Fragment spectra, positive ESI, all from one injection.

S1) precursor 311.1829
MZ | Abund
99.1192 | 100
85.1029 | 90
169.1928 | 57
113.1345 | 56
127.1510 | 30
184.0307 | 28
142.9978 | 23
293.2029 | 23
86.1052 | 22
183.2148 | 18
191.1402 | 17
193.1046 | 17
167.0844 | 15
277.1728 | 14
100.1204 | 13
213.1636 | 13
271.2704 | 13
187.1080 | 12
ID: Fragments with one fitting formula: 85.1029 C6H13+. It comes off at 5.8 min.

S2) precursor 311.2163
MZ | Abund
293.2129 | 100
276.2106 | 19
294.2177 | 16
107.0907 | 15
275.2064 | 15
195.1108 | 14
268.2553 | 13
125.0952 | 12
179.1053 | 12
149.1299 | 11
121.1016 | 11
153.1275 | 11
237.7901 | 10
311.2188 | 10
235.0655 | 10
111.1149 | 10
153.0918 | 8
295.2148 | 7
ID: Fragments with one fitting formula: 121.1016 C9H13+, 111.1149 C8H15+. It comes off at 5.7 min.

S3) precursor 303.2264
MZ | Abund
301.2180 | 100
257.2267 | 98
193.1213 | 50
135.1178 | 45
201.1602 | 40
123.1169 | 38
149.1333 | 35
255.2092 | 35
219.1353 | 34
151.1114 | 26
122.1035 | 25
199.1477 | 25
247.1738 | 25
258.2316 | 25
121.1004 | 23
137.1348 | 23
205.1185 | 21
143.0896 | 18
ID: Ion formula probably C20H29O2+. The selected precursor is its M+2 isotope peak. It comes off at 5.9 min.

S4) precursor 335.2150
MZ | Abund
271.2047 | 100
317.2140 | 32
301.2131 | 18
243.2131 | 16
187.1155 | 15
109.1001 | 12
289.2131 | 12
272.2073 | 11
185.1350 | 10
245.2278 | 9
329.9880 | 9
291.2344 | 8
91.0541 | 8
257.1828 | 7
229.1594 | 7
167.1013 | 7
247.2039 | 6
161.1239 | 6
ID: Ion formula probably C20H29O4+. The selected precursor is its M+2 isotope peak. It comes off at 5.4 min.

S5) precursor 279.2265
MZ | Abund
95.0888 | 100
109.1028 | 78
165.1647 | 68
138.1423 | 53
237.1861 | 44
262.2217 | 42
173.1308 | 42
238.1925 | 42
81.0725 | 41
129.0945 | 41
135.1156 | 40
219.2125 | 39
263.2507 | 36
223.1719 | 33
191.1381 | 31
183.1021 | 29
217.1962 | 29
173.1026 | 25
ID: No confident match or formula. It comes off at 5.7 min.

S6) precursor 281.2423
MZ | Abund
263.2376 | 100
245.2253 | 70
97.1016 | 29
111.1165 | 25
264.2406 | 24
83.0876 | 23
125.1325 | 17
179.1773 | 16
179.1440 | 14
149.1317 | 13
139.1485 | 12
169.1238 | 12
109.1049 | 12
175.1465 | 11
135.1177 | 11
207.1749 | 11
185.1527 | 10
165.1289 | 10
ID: No confident match or formula. It comes off at 6.2 min.

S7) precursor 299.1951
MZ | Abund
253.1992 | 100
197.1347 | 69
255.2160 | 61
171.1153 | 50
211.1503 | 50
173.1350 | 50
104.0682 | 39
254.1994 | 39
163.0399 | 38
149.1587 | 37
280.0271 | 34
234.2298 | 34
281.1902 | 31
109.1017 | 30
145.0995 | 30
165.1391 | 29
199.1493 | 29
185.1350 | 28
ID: Fragments with one fitting formula: 165.1391 C10H17N2+, 109.1017 C8H13+. It comes off at 5.6 min.

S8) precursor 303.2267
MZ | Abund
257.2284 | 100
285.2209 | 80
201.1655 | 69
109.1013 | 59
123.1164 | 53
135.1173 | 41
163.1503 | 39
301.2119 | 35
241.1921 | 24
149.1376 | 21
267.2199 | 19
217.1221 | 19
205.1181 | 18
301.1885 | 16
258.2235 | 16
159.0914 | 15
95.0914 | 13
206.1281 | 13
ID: Fragments with one fitting formula: 135.1173 C10H15+. It comes off at 5.4 min.

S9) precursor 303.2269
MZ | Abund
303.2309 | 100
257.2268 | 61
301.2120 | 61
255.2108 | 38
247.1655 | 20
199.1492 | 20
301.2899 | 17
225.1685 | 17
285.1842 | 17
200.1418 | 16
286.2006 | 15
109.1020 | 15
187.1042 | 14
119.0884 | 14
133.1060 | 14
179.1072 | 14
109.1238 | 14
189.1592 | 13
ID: Mass differences fit NH3 to 286.2006, C4H8 to 247.1655. Fragments with one fitting formula: 109.1020 C8H13+. It comes off at 5.6 min.

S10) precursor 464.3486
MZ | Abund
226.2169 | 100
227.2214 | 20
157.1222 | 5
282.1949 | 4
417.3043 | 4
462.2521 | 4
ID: Formula candidates: C26H46N3O4+ 0.52. The first would be C26H45N3O4 as [M+H]+. If C26H46N3O4+: fragments: 226.2169 C14H28NO+, 157.1222 C9H17O2+. It comes off at 5.4 min.

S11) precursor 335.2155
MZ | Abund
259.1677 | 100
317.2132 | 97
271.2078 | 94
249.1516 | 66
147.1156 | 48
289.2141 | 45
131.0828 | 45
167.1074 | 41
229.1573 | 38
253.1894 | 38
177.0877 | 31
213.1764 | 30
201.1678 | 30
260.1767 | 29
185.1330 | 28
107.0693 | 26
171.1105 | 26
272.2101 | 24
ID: Ion formula probably C18H32NaO4+. This ion alone may not settle the call. It comes off at 5.6 min.

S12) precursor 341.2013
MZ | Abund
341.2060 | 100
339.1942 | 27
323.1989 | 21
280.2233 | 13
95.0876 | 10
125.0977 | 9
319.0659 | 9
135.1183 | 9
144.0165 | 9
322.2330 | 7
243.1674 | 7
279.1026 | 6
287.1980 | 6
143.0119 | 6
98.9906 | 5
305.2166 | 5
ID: Fragments with one fitting formula: 135.1183 C10H15+, 125.0977 C8H13O+. It comes off at 5.9 min.

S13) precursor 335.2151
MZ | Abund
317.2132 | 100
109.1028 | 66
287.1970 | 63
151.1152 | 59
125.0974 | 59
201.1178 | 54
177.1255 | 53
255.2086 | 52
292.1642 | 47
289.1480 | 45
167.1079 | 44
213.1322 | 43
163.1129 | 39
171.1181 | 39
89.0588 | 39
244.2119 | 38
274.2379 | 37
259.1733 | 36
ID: Ion formula probably C20H29O4+. The selected precursor is its M+2 isotope peak. It comes off at 5.5 min.

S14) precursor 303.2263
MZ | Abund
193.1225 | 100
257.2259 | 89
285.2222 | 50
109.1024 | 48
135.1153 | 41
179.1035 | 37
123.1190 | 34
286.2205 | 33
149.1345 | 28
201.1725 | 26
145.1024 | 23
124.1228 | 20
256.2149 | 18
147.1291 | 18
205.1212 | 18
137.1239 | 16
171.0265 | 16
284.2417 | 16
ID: Fragments with one fitting formula: 109.1024 C8H13+. It comes off at 5.7 min.

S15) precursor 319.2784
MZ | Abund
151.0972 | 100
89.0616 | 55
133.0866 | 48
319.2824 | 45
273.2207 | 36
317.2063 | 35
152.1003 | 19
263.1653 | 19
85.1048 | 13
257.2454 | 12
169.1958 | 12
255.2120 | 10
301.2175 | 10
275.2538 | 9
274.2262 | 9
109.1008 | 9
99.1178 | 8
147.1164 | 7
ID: Fragments with one fitting formula: 169.1958 C12H25+, 99.1178 C7H15+. It comes off at 6.1 min.

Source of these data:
Source: Homo sapiens
Mass spectrometer: maXis
Preparation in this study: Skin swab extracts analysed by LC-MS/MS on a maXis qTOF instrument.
Material: skin swab extract
Dataset: skin swabs
MassIVE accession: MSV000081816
